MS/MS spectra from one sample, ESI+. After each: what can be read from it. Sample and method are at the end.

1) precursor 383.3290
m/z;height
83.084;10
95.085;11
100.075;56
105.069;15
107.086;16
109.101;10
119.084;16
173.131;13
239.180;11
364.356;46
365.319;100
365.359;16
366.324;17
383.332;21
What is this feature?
Ion C27H43O+, likely [M+H]+ of C27H42O; structure open. Likely class: Steroids and steroid derivatives. Estimated probability 0.89. Retention 10.8 min.
Assigned peaks: m/z 83.084 C6H11+; m/z 95.085 C7H11+; m/z 105.069 C8H9+; m/z 107.086 C8H11+; m/z 109.101 C8H13+; m/z 119.084 C9H11+; m/z 173.131 C13H17+; m/z 239.180 C18H23+; m/z 365.319 C27H41+; m/z 383.332 C27H43O+ precursor
Chance of each structure for C27H42O [M+H]+: 7-dehydrodesmosterol, CC(C)=CCCC(C)C1CCC2C3=CC=C4CC(O)CCC4(C)C3CCC21C (0.33); 5,7,22-Cholestatrien-3beta-ol, CC(C)CC=CC(C)C1CCC2C3=CC=C4CC(O)CCC4(C)C3CCC21C (0.07); zymosterone, CC(C)=CCCC(C)C1CCC2C3=C(CCC21C)C1(C)CCC(=O)CC1CC3 (0.05); CC(C)=CCCC(C)C1CCC2C3=CC=C4CCCC(O)C4(C)C3CCC21C (0.04); not listed (0.51)

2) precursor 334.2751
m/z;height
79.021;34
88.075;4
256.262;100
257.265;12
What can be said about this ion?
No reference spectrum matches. Formula candidates: C18H40NO2S+ 0.10. Retention 10.9 min.

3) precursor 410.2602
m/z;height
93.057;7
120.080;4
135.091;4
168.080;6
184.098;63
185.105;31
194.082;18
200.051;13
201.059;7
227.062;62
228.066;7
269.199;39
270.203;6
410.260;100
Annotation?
Ion formula probably C25H36N3S+. Estimated probability 0.69. Retention 10.9 min.
Assigned peaks: m/z 120.080 C8H10N+; m/z 135.091 C8H11N2+; m/z 168.080 C12H10N+; m/z 185.105 C12H13N2+; m/z 200.051 C12H10NS+; m/z 227.062 C13H11N2S+; m/z 269.199 C18H25N2+; m/z 410.260 C25H36N3S+ precursor

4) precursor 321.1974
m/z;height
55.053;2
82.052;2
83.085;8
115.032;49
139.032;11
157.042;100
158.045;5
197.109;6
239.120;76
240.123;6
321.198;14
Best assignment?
Ion C18H29N2OS+, likely [M+H]+ of C18H28N2OS; structure open. Estimated probability 0.81. Retention 10.9 min.
Assigned peaks: m/z 83.085 C6H11+; m/z 115.032 C4H7N2S+; m/z 139.032 C6H7N2S+; m/z 157.042 C6H9N2OS+; m/z 197.109 C10H17N2S+; m/z 239.120 C12H19N2OS+; m/z 321.198 C18H29N2OS+ precursor

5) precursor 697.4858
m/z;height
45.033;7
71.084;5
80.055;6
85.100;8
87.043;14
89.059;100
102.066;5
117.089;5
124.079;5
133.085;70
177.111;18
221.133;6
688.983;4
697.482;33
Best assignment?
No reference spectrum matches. No formula scored well. Fragments with one fitting formula: 89.059 C4H9O2+, 87.043 C4H7O2+, 85.100 C6H13+, 45.033 C2H5O+. Often a marker: 89.059 (polyethylene glycol unit); isomers are possible. Retention 10.9 min.

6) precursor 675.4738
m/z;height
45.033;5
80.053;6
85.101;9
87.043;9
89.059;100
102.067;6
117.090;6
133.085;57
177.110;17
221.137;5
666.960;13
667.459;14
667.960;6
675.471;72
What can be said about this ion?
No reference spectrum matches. No formula scored well. Fragments with one fitting formula: 89.059 C4H9O2+, 87.043 C4H7O2+, 85.101 C6H13+, 45.033 C2H5O+. Often a marker: 89.059 (polyethylene glycol unit); isomers are possible. Retention 10.9 min.

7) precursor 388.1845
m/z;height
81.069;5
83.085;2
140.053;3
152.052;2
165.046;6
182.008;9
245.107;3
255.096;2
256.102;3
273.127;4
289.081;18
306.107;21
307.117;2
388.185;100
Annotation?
[M+H]+ of C20H25N3O5; best candidate, uncertain: COc1ccc(N=C(C)c2c(O)n(C3CCCCC3)c(=O)[nH]c2=O)c(OC)c1. Estimated probability 0.56. Retention 10.9 min.
Assigned peaks: m/z 81.069 C6H9+; m/z 83.085 C6H11+; m/z 182.008 C7H4NO5+; m/z 245.107 C17H13N2+; m/z 255.096 C11H15N2O5+; m/z 289.081 C14H13N2O5+; m/z 306.107 C14H16N3O5+; m/z 388.185 C20H26N3O5+ precursor
Chance of each structure for C20H25N3O5 [M+H]+: COc1ccc(N=C(C)c2c(O)n(C3CCCCC3)c(=O)[nH]c2=O)c(OC)c1 (0.56); not listed (0.44)

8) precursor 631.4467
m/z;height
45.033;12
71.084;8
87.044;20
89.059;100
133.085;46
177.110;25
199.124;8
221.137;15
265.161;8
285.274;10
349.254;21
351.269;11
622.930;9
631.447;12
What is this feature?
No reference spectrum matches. No formula scored well. Fragments with one fitting formula: 89.059 C4H9O2+, 87.044 C4H7O2+, 71.084 C5H11+, 45.033 C2H5O+. Often a marker: 89.059 (polyethylene glycol unit); isomers are possible. Retention 10.9 min.

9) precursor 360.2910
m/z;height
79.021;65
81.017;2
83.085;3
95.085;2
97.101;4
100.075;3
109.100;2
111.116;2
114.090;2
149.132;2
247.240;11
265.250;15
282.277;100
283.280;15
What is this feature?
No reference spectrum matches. Formula candidates: C20H42NO2S+ 0.20. Retention 11.0 min.

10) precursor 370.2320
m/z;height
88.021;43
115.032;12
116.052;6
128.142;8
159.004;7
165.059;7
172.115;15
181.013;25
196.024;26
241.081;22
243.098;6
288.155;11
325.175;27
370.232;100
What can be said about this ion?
Ion formula probably C21H33NNaO3+. Another ion of the same compound would help confirm this. Retention 11.0 min.

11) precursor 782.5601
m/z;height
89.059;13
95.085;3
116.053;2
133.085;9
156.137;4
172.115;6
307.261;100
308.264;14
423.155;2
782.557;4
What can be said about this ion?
Ion C40H80NO13+, likely [M+NH4]+ of C40H76O13; structure open. Estimated probability 0.76. Retention 11.0 min.
Assigned peaks: m/z 89.059 C4H9O2+; m/z 133.085 C6H13O3+; m/z 156.137 C9H18NO+; m/z 307.261 C20H35O2+; m/z 782.557 C40H80NO13+ precursor
Chance of each structure for C40H76O13 [M+NH4]+: CCCCCC=CCC=CCCCCCCCC(=O)OCCOCCOCCOCCOCCOCCOCCOCCOCCOCCOCCO (in silico) (0.20); not listed (0.80)

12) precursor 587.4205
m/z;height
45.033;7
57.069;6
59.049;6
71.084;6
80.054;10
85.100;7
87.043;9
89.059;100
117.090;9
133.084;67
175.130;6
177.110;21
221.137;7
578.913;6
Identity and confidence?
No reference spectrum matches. No formula scored well. Fragments with one fitting formula: 89.059 C4H9O2+, 87.043 C4H7O2+, 85.100 C6H13+, 71.084 C5H11+, 59.049 C3H7O+, 57.069 C4H9+, 45.033 C2H5O+. Often a marker: 89.059 (polyethylene glycol unit); isomers are possible. Retention 11.0 min.

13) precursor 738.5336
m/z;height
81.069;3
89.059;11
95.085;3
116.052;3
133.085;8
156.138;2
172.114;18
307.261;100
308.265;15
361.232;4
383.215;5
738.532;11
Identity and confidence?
[M+NH4]+ of C38H72O12; a weak lead is CCCCCC=CCC=CCCCCCCCC(=O)OCCOCCOCCOCCOCCOCCOCCOCCOCCOCCO or something close to it. Estimated probability 0.67. Retention 11.0 min.
Assigned peaks: m/z 89.059 C4H9O2+; m/z 133.085 C6H13O3+; m/z 307.261 C20H35O2+; m/z 738.532 C38H76NO12+ precursor
Chance of each structure for C38H72O12 [M+NH4]+: CCCCCC=CCC=CCCCCCCCC(=O)OCCOCCOCCOCCOCCOCCOCCOCCOCCOCCO (0.67); not listed (0.33)

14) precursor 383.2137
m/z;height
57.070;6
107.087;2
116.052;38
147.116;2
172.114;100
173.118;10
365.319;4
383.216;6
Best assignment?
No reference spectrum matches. Formula candidates: C23H31N2OS+ 0.23. Fragments with one fitting formula: 57.070 C4H9+. Retention 11.0 min.

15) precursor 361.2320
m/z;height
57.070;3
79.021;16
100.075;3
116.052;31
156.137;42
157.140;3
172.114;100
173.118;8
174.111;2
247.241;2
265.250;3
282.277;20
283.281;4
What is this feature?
Ion formula probably C18H37N2OS2+. Estimated probability 0.57. Retention 11.0 min.
Assigned peaks: m/z 79.021 C2H7OS+; m/z 116.052 C5H10NS+; m/z 156.137 C9H18NO+; m/z 172.114 C9H18NS+; m/z 282.277 C18H36NO+
Chance of each structure for C18H36N2OS2 [M+H]+: CCCCN(CCCC)C(=S)OC(=S)N(CCCC)CCCC (in silico) (0.14); not listed (0.86)

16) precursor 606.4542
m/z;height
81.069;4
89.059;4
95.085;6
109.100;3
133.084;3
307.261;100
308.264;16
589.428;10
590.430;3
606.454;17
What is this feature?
Ion C32H64NO9+, likely [M+NH4]+ of C32H60O9; structure open. Likely class: Fatty Acyls. Estimated probability 0.87. Retention 11.0 min.
Assigned peaks: m/z 95.085 C7H11+; m/z 307.261 C20H35O2+; m/z 589.428 C32H61O9+; m/z 606.454 C32H64NO9+ precursor
Chance of each structure for C32H60O9 [M+NH4]+: CCCCCC=CCC=CCCCCCCCC(=O)OCCOCCOCCOCCOCCOCCOCCO (in silico) (0.18); not listed (0.82)

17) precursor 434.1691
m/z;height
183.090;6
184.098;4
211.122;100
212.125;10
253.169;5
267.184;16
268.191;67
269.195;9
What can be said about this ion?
Ion formula probably C25H28N3S2+. Estimated probability 0.57. Retention 11.1 min.
Assigned peaks: m/z 183.090 C12H11N2+; m/z 211.122 C14H15N2+; m/z 253.169 C17H21N2+; m/z 267.184 C18H23N2+

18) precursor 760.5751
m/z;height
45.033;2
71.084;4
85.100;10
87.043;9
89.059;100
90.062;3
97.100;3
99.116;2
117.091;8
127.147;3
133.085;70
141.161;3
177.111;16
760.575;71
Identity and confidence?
[M+NH4]+ of C38H78O13; a weak lead is CCCCCCCCCCCCCCOCCOCCOCCOCCOCCOCCOCCOCCOCCOCCOCCOCCO or something close to it. Likely class: Organooxygen compounds. Estimated probability 0.52. Retention 11.1 min.
Assigned peaks: m/z 85.100 C6H13+; m/z 87.043 C4H7O2+; m/z 89.059 C4H9O2+; m/z 117.091 C6H13O2+; m/z 133.085 C6H13O3+; m/z 177.111 C8H17O4+; m/z 760.575 C38H82NO13+ precursor
Chance of each structure for C38H78O13 [M+NH4]+: CCCCCCCCCCCCCCOCCOCCOCCOCCOCCOCCOCCOCCOCCOCCOCCOCCO (0.52); not listed (0.48)

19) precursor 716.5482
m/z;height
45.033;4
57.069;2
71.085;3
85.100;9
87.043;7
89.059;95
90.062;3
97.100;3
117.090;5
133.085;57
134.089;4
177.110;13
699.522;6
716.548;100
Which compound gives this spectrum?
[M+NH4]+ of C36H74O12; a weak lead is CCCCCCCCCCCCCCOCCOCCOCCOCCOCCOCCOCCOCCOCCOCCOCCO or something close to it. Likely class: Organooxygen compounds. Estimated probability 0.55. Retention 11.1 min.
Assigned peaks: m/z 85.100 C6H13+; m/z 87.043 C4H7O2+; m/z 89.059 C4H9O2+; m/z 117.090 C6H13O2+; m/z 133.085 C6H13O3+; m/z 177.110 C8H17O4+; m/z 699.522 C36H75O12+; m/z 716.548 C36H78NO12+ precursor
Chance of each structure for C36H74O12 [M+NH4]+: CCCCCCCCCCCCCCOCCOCCOCCOCCOCCOCCOCCOCCOCCOCCOCCO (0.55); not listed (0.45)

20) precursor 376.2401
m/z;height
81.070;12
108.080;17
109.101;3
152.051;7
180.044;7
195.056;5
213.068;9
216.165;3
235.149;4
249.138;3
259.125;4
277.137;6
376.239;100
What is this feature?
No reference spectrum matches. No formula scored well. Fragments with one fitting formula: 109.101 C8H13+, 108.080 C7H10N+, 81.070 C6H9+. Retention 11.2 min.

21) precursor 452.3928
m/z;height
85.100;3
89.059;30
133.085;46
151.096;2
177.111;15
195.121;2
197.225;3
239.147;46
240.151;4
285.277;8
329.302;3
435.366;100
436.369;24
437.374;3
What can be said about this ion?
[M+NH4]+ of C24H50O6; a weak lead is CCCCCCCCCCCCCCOCCOCCOCCOCCOCCO or something close to it. Likely class: Organooxygen compounds. Estimated probability 0.66. Retention 11.3 min.
Assigned peaks: m/z 239.147 C10H23O6+; m/z 435.366 C24H51O6+
Chance of each structure for C24H50O6 [M+NH4]+: CCCCCCCCCCCCCCOCCOCCOCCOCCOCCO (0.66); not listed (0.34)

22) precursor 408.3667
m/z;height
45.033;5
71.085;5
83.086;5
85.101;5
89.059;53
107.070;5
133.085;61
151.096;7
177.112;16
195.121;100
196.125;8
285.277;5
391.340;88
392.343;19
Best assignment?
[M+NH4]+ of C22H46O5; a weak lead is 2-[2-[2-(2-tetradecoxyethoxy)ethoxy]ethoxy]ethanol, CCCCCCCCCCCCCCOCCOCCOCCOCCO or something close to it. Estimated probability 0.68. Retention 11.3 min.
Assigned peaks: m/z 45.033 C2H5O+; m/z 71.085 C5H11+; m/z 83.086 C6H11+; m/z 85.101 C6H13+; m/z 107.070 C4H11O3+; m/z 151.096 C6H15O4+; m/z 195.121 C8H19O5+; m/z 391.340 C22H47O5+
Chance of each structure for C22H46O5 [M+NH4]+: 2-[2-[2-(2-tetradecoxyethoxy)ethoxy]ethoxy]ethanol, CCCCCCCCCCCCCCOCCOCCOCCOCCO (0.68); not listed (0.32)

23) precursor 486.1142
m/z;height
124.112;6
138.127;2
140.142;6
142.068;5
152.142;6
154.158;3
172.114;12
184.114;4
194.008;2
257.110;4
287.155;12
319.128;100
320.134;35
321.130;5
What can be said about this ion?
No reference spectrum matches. Formula candidates: C19H24N3O10S+ 0.12. Fragments with one fitting formula: 152.142 C10H18N+, 140.142 C9H18N+, 124.112 C8H14N+. Retention 11.3 min.

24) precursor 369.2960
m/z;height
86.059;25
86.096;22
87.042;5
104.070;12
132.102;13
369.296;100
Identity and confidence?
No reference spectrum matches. No formula scored well. Fragments with one fitting formula: 104.070 C4H10NO2+, 86.096 C5H12N+, 86.059 C4H8NO+. Often a marker: 86.096 (leucine or isoleucine immonium); isomers are possible. Retention 11.3 min.

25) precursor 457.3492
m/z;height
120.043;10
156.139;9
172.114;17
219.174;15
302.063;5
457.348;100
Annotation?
The ion is C24H50NaO6+. Another ion of the same compound would help confirm this. Retention 11.3 min.

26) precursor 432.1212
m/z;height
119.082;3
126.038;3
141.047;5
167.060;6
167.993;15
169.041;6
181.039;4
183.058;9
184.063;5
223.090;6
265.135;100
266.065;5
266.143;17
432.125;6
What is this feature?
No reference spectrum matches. Formula candidates: C20H22N3O6S+ 0.18. Retention 11.3 min.

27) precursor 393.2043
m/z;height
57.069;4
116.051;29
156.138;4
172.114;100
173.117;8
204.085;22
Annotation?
Ion C18H37N2OS3+, likely [M+H]+ of C18H36N2OS3; structure open. Estimated probability 0.75. Retention 11.4 min.
Assigned peaks: m/z 116.051 C5H10NS+; m/z 156.138 C9H18NO+; m/z 172.114 C9H18NS+; m/z 204.085 C9H18NS2+
Chance of each structure for C18H36N2OS3 [M+H]+: CCCCN(CCCC)C(=O)SSC(=S)N(CCCC)CCCC (in silico) (0.10); CCCCN(CCCC)C(=S)S(=O)C(=S)N(CCCC)CCCC (in silico) (0.05); not listed (0.85)

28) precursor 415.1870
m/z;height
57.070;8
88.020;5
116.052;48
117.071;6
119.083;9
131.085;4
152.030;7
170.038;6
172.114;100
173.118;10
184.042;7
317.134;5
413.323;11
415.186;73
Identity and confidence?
Ion C18H36N2NaOS3+, likely [M+Na]+ of C18H36N2OS3; structure open. Another ion of the same compound would help confirm this. Estimated probability 0.70. Retention 11.4 min.
Assigned peaks: m/z 57.070 C4H9+; m/z 88.020 C3H6NS+; m/z 116.052 C5H10NS+; m/z 117.071 C6H13S+; m/z 131.085 C10H11+; m/z 172.114 C9H18NS+; m/z 415.186 C18H36N2NaOS3+ precursor

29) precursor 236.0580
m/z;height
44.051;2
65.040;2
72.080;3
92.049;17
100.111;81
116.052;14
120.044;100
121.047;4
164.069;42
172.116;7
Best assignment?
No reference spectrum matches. No formula scored well. Fragments with one fitting formula: 100.111 C6H14N+, 92.049 C6H6N+. Retention 11.4 min.

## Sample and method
Mass spectrometer: ESI-qQTOF Impact II
Study design: Streptomyces sp. BRA-346 was cultured in A1 medium with or without chemical elicitors to induce epoxyketone peptide production. Crude ethyl acetate extracts and 50% methanol C8 fractions were compared by UPLC-MS/MS and molecular networking.
Medium: A1 medium
Run type: medium control
Study: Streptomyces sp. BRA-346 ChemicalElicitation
